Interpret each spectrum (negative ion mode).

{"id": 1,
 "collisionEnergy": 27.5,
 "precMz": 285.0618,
 "msms": [[69.037, 20], [108.022, 999, "C6H4O2-•"], [109.030, 139, "C6H5O2-"], [122.037, 21], [152.012, 592, "C7H4O4-•"], [153.020, 255, "C7H5O4-"], [285.062, 521, "precursor"]]}
[M-H]- of C12H14O8; a weak lead is O=C(O)c1cc(OC2OCC(O)C(O)C2O)ccc1O or something close to it. Confidence 0.53.
Chance of each structure for C12H14O8 [M-H]-: O=C(O)c1cc(OC2OCC(O)C(O)C2O)ccc1O, p=0.41; 2,3-dihydroxybenzoic acid, O=C(O)c1cccc(OC2OCC(O)C(O)C2O)c1O, p=0.04; not listed, p=0.55

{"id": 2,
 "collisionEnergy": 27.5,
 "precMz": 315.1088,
 "msms": [[123.045, 800, "C7H7O2-"], [153.056, 999, "C8H9O3-"], [154.059, 31]]}
[M-H]- of C14H20O8; a weak lead is Cimidahurinine, OCCc1ccc(O)c(OC2OC(CO)C(O)C(O)C2O)c1 or something close to it. Class: Organooxygen compounds. Confidence 0.51.
Chance of each structure for C14H20O8 [M-H]-: 2-Hydroxy-4-(2-hydroxyethyl)phenyl-beta-D-glucopyranoside, OCCc1ccc(OC2OC(CO)C(O)C(O)C2O)c(O)c1, p=0.10; Cimidahurinine, OCCc1ccc(O)c(OC2OC(CO)C(O)C(O)C2O)c1, p=0.05; not listed, p=0.85

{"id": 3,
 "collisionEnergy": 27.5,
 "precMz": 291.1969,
 "msms": [[57.034, 25, "C3H5O-"], [59.014, 9, "C2H3O2-"], [69.035, 8, "C4H5O-"], [93.035, 8, "C6H5O-"], [93.071, 12, "C7H9-"], [95.050, 10, "C6H7O-"], [97.066, 13, "C6H9O-"], [111.082, 64, "C7H11O-"], [121.103, 124, "C9H13-"], [123.081, 12, "C8H11O-"], [125.097, 58, "C8H13O-"], [132.944, 8], [147.081, 10, "C10H11O-"], [167.108, 15, "C10H15O2-"], [175.040, 25], [177.128, 15, "C12H17O-"], [179.108, 15, "C11H15O2-"], [185.118, 104, "C10H17O3-"], [191.035, 18], [195.139, 28, "C12H19O2-"], [197.119, 39, "C11H17O3-"], [203.036, 13], [209.119, 17, "C12H17O3-"], [211.134, 10, "C12H19O3-"], [247.025, 67], [247.208, 15, "C17H27O-"], [273.186, 21, "C18H25O2-"], [291.197, 999, "precursor"]]}
Likely the lipid FA 18:4;O (C18H28O3, [M-H]-). Confidence 0.77.

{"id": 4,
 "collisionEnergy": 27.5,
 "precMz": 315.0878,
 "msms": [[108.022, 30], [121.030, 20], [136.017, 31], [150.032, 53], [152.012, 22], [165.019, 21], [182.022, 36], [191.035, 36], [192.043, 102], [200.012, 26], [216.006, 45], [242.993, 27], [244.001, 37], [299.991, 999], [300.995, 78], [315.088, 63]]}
Tentative composition C17H15O6-. Some main peaks are unassigned, so the spectrum may be mixed.

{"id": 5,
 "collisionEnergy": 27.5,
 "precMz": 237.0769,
 "msms": [[68.998, 33, "C3HO2-"], [69.069, 20], [79.019, 55, "C5H3O-"], [81.035, 23, "C5H5O-"], [95.051, 18, "C6H7O-"], [97.030, 17, "C5H5O2-"], [111.045, 118, "C6H7O2-"], [123.082, 38, "C8H11O-"], [125.025, 26, "C6H5O3-"], [125.061, 40, "C7H9O2-"], [138.032, 23], [139.040, 19, "C7H7O3-"], [147.082, 50, "C10H11O-"], [163.077, 17, "C10H11O2-"], [165.092, 64, "C10H13O2-"], [166.027, 23], [167.035, 31, "C8H7O4-"], [173.061, 23, "C11H9O2-"], [179.071, 40, "C10H11O3-"], [191.072, 74, "C11H11O3-"], [193.014, 37, "C9H5O5-"], [193.087, 59, "C11H13O3-"], [209.082, 156, "C11H13O4-"], [217.050, 21], [219.066, 78, "C12H11O4-"], [220.038, 53], [235.061, 279], [237.077, 999, "precursor"]]}
Composition C12H13O5-; not identified further. Confidence 1.00.

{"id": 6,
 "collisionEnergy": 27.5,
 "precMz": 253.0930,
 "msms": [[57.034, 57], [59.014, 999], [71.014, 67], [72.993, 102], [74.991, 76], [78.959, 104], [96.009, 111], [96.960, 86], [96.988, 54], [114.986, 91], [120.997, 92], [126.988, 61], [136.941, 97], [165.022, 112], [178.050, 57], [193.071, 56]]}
Ranked ion formulas (unconfirmed): C9H17O8-, score 0.61. Under C9H17O8-: assigned ions: 126.988 CH3O7-, 72.993 C2HO3-, 71.014 C3H3O2-, 59.014 C2H3O2-, 57.034 C3H5O-.

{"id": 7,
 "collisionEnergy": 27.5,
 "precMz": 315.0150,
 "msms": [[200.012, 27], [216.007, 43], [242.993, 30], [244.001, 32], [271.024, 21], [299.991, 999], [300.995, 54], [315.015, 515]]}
[M-H]- of C15H8O8; a weak lead is 3-O-methylellagic acid, COc1c(O)cc2c(=O)oc3c(O)c(O)cc4c(=O)oc1c2c34 or something close to it. Confidence 0.51.
Chance of each structure for C15H8O8 [M-H]-: 3-O-methylellagic acid, COc1c(O)cc2c(=O)oc3c(O)c(O)cc4c(=O)oc1c2c34, p=0.28; COc1cc2c(=O)oc3c(O)c(O)cc4c(=O)oc(c1O)c2c34, p=0.11; COc1c(O)cc2oc(=O)c3cc(O)c(O)c4oc(=O)c1c2c43 (in silico), p=0.07; not listed, p=0.54

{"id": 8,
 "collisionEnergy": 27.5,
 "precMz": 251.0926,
 "msms": [[68.998, 17, "C3HO2-"], [71.050, 13, "C4H7O-"], [79.019, 26, "C5H3O-"], [81.034, 20, "C5H5O-"], [95.050, 28, "C6H7O-"], [97.030, 14, "C5H5O2-"], [121.030, 12, "C7H5O2-"], [123.045, 17, "C7H7O2-"], [123.081, 12, "C8H11O-"], [125.061, 99, "C7H9O2-"], [137.097, 38, "C9H13O-"], [139.040, 35, "C7H7O3-"], [161.097, 27, "C11H13O-"], [165.019, 19, "C8H5O4-"], [167.035, 38, "C8H7O4-"], [179.108, 40, "C11H15O2-"], [181.087, 13, "C10H13O3-"], [190.999, 21], [193.014, 49, "C9H5O5-"], [205.087, 50, "C12H13O3-"], [206.023, 49], [207.030, 20, "C10H7O5-"], [207.103, 16, "C12H15O3-"], [207.139, 26], [223.097, 40, "C12H15O4-"], [233.082, 40, "C13H13O4-"], [249.077, 253], [251.093, 999, "precursor"]]}
Composition C13H15O5-; not identified further. Confidence 1.00.

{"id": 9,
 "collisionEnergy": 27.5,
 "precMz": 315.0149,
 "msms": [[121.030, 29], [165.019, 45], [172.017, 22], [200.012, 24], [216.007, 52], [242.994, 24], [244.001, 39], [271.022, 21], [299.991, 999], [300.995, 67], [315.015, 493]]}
[M-H]- of C15H8O8; a weak lead is 3-O-methylellagic acid, COc1c(O)cc2c(=O)oc3c(O)c(O)cc4c(=O)oc1c2c34 or something close to it. Confidence 0.51.
Chance of each structure for C15H8O8 [M-H]-: 3-O-methylellagic acid, COc1c(O)cc2c(=O)oc3c(O)c(O)cc4c(=O)oc1c2c34, p=0.28; COc1cc2c(=O)oc3c(O)c(O)cc4c(=O)oc(c1O)c2c34, p=0.11; COc1c(O)cc2oc(=O)c3cc(O)c(O)c4oc(=O)c1c2c43 (in silico), p=0.07; not listed, p=0.54

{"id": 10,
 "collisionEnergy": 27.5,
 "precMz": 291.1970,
 "msms": [[57.034, 19, "C3H5O-"], [59.014, 14, "C2H3O2-"], [71.050, 52, "C4H7O-"], [93.071, 9, "C7H9-"], [97.066, 26, "C6H9O-"], [119.050, 7, "C8H7O-"], [119.087, 29, "C9H11-"], [121.030, 7, "C7H5O2-"], [121.102, 81, "C9H13-"], [123.081, 10, "C8H11O-"], [125.097, 39, "C8H13O-"], [141.128, 10, "C9H17O-"], [147.082, 7, "C10H11O-"], [163.113, 8, "C11H15O-"], [165.128, 16, "C11H17O-"], [171.102, 26, "C9H15O3-"], [175.040, 15], [185.119, 112, "C10H17O3-"], [197.119, 24, "C11H17O3-"], [207.140, 8, "C13H19O2-"], [209.118, 15, "C12H17O3-"], [211.134, 15, "C12H19O3-"], [229.196, 16, "C17H25-"], [247.025, 29], [247.171, 13, "C16H23O2-"], [247.207, 26, "C17H27O-"], [273.186, 42, "C18H25O2-"], [291.197, 999, "precursor"]]}
A weak lead: FA 18:4;O, C18H28O3, [M-H]-. Confidence 0.56.

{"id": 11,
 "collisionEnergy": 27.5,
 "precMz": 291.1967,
 "msms": [[50.066, 7], [57.035, 16, "C3H5O-"], [67.055, 8, "C5H7-"], [93.071, 8, "C7H9-"], [97.066, 16, "C6H9O-"], [111.082, 53, "C7H11O-"], [121.102, 109, "C9H13-"], [123.082, 13, "C8H11O-"], [125.097, 65, "C8H13O-"], [141.129, 9, "C9H17O-"], [167.107, 8, "C10H15O2-"], [175.040, 10], [179.107, 7], [185.118, 150, "C10H17O3-"], [195.139, 22, "C12H19O2-"], [197.118, 31, "C11H17O3-"], [203.035, 11], [209.119, 15, "C12H17O3-"], [211.134, 16, "C12H19O3-"], [247.024, 17], [247.207, 15, "C17H27O-"], [273.186, 18, "C18H25O2-"], [291.197, 999, "precursor"]]}
Likely the lipid FA 18:4;O (C18H28O3, [M-H]-). Confidence 0.80.

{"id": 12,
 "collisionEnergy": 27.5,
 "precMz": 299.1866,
 "msms": [[57.034, 43, "C3H5O-"], [71.050, 18], [95.050, 65, "C6H7O-"], [97.066, 216, "C6H9O-"], [107.014, 21], [111.082, 33, "C7H11O-"], [133.030, 45, "C8H5O2-"], [134.037, 36], [137.025, 19], [139.113, 461, "C9H15O-"], [151.004, 32], [162.032, 41], [183.103, 212, "C10H15O3-"], [183.139, 29, "C11H19O2-"], [199.040, 16], [201.114, 43, "C10H17O4-"], [227.035, 22], [237.186, 144, "C15H25O2-"], [255.197, 23, "C15H27O3-"], [256.037, 26], [269.047, 40], [271.025, 86], [281.176, 201, "C16H25O4-"], [283.061, 39], [284.033, 571], [284.068, 82], [285.036, 43], [299.186, 999, "precursor"]]}
Ion C16H27O5-, likely [M-H]- of C16H28O5; structure open. Confidence 0.99.

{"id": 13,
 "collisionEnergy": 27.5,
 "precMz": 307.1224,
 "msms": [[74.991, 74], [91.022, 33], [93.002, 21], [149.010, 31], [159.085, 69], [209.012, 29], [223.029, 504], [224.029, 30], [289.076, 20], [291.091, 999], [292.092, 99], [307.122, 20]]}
Ranked ion formulas (unconfirmed): C13H23O6S-, score 0.83; C16H20ClN2O2-, score 0.09. Under C13H23O6S-: assigned ions: 291.091 C12H19O6S-, 223.029 C7H11O6S-, 159.085 C8H15OS-, 74.991 C2H3OS-.

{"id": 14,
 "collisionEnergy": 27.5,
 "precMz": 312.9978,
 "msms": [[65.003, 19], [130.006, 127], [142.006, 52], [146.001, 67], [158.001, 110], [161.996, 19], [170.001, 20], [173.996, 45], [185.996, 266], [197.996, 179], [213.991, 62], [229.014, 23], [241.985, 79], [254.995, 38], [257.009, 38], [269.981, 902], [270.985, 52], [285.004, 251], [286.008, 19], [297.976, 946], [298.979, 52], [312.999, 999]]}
Ranked ion formulas (unconfirmed): C10H6ClN4O6-, score 0.16. Losses from the precursor: CO to 285.004.

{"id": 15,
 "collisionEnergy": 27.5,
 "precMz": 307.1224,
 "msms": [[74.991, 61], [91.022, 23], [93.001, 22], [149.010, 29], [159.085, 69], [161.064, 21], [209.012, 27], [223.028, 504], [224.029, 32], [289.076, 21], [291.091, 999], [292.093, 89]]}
Ranked ion formulas (unconfirmed): C13H23O6S-, score 0.84. Under C13H23O6S-: assigned ions: 291.091 C12H19O6S-, 223.028 C7H11O6S-, 159.085 C8H15OS-, 74.991 C2H3OS-.

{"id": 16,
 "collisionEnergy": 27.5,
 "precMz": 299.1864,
 "msms": [[57.034, 132, "C3H5O-"], [59.014, 150, "C2H3O2-"], [69.042, 198], [69.046, 83], [81.035, 47, "C5H5O-"], [83.050, 207, "C5H7O-"], [95.050, 136, "C6H7O-"], [97.066, 469, "C6H9O-"], [109.066, 53, "C7H9O-"], [111.082, 806, "C7H11O-"], [113.097, 86, "C7H13O-"], [123.082, 67, "C8H11O-"], [125.061, 73, "C7H9O2-"], [125.097, 999, "C8H13O-"], [127.076, 52, "C7H11O2-"], [129.056, 55, "C6H9O3-"], [143.072, 527, "C7H11O3-"], [145.087, 76, "C7H13O3-"], [157.087, 786, "C8H13O3-"], [159.103, 289, "C8H15O3-"], [171.103, 644, "C9H15O3-"], [173.118, 366, "C9H17O3-"], [174.992, 60], [199.040, 51], [217.003, 177], [270.989, 49], [271.024, 216], [299.186, 735, "precursor"]]}
Ion C16H27O5-, likely [M-H]- of C16H28O5; structure open. Confidence 0.75.

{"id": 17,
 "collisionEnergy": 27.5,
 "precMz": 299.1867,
 "msms": [[57.034, 115, "C3H5O-"], [59.014, 105, "C2H3O2-"], [69.035, 31], [83.050, 248, "C5H7O-"], [95.050, 32], [97.066, 199, "C6H9O-"], [109.030, 23], [109.066, 94, "C7H9O-"], [111.082, 999, "C7H11O-"], [113.097, 32], [123.082, 94, "C8H11O-"], [125.097, 846, "C8H13O-"], [126.102, 26], [127.076, 22], [139.077, 37], [157.087, 578, "C8H13O3-"], [159.103, 245, "C8H15O3-"], [169.087, 29], [171.103, 147, "C9H15O3-"], [173.082, 25], [174.992, 32], [187.097, 70, "C9H15O4-"], [217.003, 97], [227.033, 22], [270.993, 25], [271.025, 164], [284.068, 23], [299.187, 613, "precursor"]]}
Ion C16H27O5-, likely [M-H]- of C16H28O5; structure open. Confidence 0.76.

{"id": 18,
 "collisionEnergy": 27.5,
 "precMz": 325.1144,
 "msms": [[59.014, 999, "C2H3O2-"], [71.014, 178, "C3H3O2-"], [73.030, 59, "C3H5O2-"], [83.050, 37], [85.030, 54, "C4H5O2-"], [87.009, 28], [89.025, 128, "C3H5O3-"], [93.035, 184, "C6H5O-"], [101.025, 99, "C4H5O3-"], [107.014, 70], [111.045, 63, "C6H7O2-"], [113.024, 59, "C5H5O3-"], [119.035, 42, "C4H7O4-"], [119.050, 42, "C8H7O-"], [124.007, 54], [125.025, 605, "C6H5O3-"], [137.024, 51, "C7H5O3-"], [155.035, 43, "C7H7O4-"], [161.045, 33], [163.040, 39], [163.061, 91, "C6H11O5-"], [168.006, 80], [169.014, 699, "C7H5O5-"], [170.018, 33], [173.046, 39], [183.015, 76, "C4H7O8-"], [184.010, 428], [223.082, 30]]}
Tentative composition C12H21O10-. Confidence 0.89.

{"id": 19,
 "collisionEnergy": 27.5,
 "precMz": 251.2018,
 "msms": [[59.014, 15, "C2H3O2-"], [83.050, 7, "C5H7O-"], [91.019, 8], [119.014, 5], [135.009, 11], [206.995, 10], [219.121, 6], [233.192, 11, "C16H25O-"], [251.202, 999, "precursor"]]}
A weak lead: FA 16:2, C16H28O2, [M-H]-. Confidence 0.56.

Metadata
Organism listed for the study: Callistemon rigidus
Mass spectrometer: Q Exactive
Project: Reference metabolome of Callistemon rigidus, several tissues, redundant spectra removed
